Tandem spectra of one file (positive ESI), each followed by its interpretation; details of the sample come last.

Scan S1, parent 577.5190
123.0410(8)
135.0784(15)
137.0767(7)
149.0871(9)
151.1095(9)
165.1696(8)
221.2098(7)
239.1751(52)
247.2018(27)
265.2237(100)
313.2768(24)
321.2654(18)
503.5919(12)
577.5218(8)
Tentative composition C37H69O4+. A better scan would help confirm this. Some main peaks are unassigned, so the spectrum may be mixed. Eluted at 28.3 min.

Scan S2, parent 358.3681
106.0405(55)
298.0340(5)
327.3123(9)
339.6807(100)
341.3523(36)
Ion formula C22H48NO2+; adduct and structure open. Eluted at 28.1 min.

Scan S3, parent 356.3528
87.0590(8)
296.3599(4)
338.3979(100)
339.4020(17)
Ion formula C22H46NO2+; adduct and structure open. Some main peaks are unassigned, so the spectrum may be mixed. Eluted at 28.5 min.

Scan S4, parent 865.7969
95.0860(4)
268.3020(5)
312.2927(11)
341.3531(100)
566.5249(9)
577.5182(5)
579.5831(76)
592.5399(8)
Tentative composition C53H105N2O6+. A better scan would help confirm this. Estimated probability 0.77. Eluted at 28.3 min.
Peaks: 579.5831: C37H75N2O2+; 577.5182: C37H69O4+; 341.3531: C21H45N2O+; 95.0860: C7H11+

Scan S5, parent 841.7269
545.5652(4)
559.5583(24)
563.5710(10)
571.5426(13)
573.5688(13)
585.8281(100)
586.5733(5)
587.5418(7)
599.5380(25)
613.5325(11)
Ion formula C52H98NaO6+; adduct and structure open. A better scan would help confirm this. Some main peaks are unassigned, so the spectrum may be mixed. Eluted at 28.0 min.

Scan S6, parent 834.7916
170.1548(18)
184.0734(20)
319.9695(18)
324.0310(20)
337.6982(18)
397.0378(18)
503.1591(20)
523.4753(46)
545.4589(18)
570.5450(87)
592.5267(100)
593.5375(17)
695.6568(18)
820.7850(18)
Tentative composition C53H104NO5+. Eluted at 28.5 min.

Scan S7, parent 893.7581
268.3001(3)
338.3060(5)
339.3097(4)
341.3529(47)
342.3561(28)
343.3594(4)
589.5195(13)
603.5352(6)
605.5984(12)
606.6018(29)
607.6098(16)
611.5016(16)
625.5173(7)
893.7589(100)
Tentative composition C56H102NaO6+. Eluted at 28.1 min.

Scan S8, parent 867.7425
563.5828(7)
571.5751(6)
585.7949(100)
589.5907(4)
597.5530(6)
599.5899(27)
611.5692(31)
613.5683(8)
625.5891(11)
Ion formula C54H100NaO6+; adduct and structure open. A better scan would help confirm this. Eluted at 28.0 min.

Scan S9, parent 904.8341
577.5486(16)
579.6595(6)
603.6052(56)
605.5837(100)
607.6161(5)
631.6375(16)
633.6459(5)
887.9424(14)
Tentative composition C57H110NO6+. A better scan would help confirm this. Eluted at 28.8 min.

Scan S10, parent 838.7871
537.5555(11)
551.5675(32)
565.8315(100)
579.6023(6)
Tentative composition C52H104NO6+. A better scan would help confirm this. Some main peaks are unassigned, so the spectrum may be mixed. Eluted at 28.4 min.

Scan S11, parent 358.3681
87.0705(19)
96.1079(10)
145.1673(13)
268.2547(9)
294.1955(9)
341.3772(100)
Tentative composition C22H48NO2+. Eluted at 28.2 min.

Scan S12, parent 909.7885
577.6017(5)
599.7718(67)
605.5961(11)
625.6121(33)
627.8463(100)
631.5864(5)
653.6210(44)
Ion formula C57H106NaO6+; adduct and structure open. A better scan would help confirm this. Eluted at 28.6 min.

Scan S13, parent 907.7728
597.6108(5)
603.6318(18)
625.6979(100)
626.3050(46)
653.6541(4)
Ion formula C57H104NaO6+; adduct and structure open. A better scan would help confirm this. Some main peaks are unassigned, so the spectrum may be mixed. Eluted at 28.2 min.

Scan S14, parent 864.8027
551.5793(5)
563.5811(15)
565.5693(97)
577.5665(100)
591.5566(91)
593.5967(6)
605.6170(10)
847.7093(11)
Ion formula C54H106NO6+; adduct and structure open. A better scan would help confirm this. Eluted at 28.4 min.

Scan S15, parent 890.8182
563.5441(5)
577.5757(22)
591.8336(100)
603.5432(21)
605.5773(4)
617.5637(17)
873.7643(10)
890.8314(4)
Tentative composition C56H108NO6+. A better scan would help confirm this. Some main peaks are unassigned, so the spectrum may be mixed. Eluted at 28.4 min.

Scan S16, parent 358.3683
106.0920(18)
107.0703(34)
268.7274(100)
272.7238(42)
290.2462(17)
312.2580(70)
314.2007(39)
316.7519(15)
Tentative composition C22H48NO2+. Eluted at 28.6 min.

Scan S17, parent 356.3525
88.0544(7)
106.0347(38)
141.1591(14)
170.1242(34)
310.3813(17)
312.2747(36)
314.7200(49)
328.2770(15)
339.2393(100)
Ion formula C22H46NO2+; adduct and structure open. Some main peaks are unassigned, so the spectrum may be mixed. Eluted at 28.2 min.

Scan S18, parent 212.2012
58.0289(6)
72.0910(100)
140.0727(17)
Tentative composition C13H26NO+. Some main peaks are unassigned, so the spectrum may be mixed. Eluted at 28.5 min.

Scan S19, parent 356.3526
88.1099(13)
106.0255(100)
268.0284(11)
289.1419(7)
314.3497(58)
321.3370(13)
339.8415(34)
Ion formula C22H46NO2+; adduct and structure open. Some main peaks are unassigned, so the spectrum may be mixed. Eluted at 28.1 min.

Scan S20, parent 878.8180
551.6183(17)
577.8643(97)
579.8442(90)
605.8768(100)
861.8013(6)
Tentative composition C55H108NO6+. A better scan would help confirm this. Some main peaks are unassigned, so the spectrum may be mixed. Eluted at 28.6 min.

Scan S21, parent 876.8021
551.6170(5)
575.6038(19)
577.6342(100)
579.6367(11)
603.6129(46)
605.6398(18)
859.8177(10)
Ion formula C55H106NO6+; adduct and structure open. A better scan would help confirm this. Eluted at 28.4 min.

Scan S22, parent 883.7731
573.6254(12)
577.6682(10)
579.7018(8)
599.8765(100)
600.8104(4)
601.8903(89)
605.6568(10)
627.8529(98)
Ion formula C55H104NaO6+; adduct and structure open. A better scan would help confirm this. Some main peaks are unassigned, so the spectrum may be mixed. Eluted at 28.7 min.

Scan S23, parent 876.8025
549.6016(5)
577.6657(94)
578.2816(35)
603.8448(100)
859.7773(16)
Tentative composition C55H106NO6+. Some main peaks are unassigned, so the spectrum may be mixed. Eluted at 28.2 min.

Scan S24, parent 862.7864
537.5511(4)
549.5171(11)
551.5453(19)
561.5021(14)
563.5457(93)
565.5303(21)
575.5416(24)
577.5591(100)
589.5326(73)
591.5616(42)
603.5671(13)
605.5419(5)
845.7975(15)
Tentative composition C54H104NO6+. Eluted at 28.1 min.

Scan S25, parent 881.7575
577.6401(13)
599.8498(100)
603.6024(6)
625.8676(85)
Ion formula C55H102NaO6+; adduct and structure open. A better scan would help confirm this. Some main peaks are unassigned, so the spectrum may be mixed. Eluted at 28.2 min.

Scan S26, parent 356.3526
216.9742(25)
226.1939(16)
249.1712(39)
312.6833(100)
Ion formula C22H46NO2+; adduct and structure open. Some main peaks are unassigned, so the spectrum may be mixed. Eluted at 28.7 min.

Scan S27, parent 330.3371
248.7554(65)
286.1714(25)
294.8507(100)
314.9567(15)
Ion formula C20H44NO2+; adduct and structure open. Some main peaks are unassigned, so the spectrum may be mixed. Eluted at 28.6 min.

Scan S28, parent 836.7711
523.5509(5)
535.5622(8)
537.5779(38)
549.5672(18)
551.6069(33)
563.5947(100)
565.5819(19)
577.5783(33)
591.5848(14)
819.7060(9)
Tentative composition C52H102NO6+. A better scan would help confirm this. Eluted at 28.1 min.

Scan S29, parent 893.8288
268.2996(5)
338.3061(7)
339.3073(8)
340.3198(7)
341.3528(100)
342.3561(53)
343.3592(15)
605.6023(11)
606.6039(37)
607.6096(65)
Tentative composition C55H109N2O6+. Another ion of the same compound would help confirm this. Eluted at 28.7 min.

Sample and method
Organism or sample type: Homo sapiens
Acquired on: LTQ Orbitrap Velos
Sample metadata: material: cells; strain: HEK293T; treatment: viral protein NSP10 plasmid; time: 48 h
Study: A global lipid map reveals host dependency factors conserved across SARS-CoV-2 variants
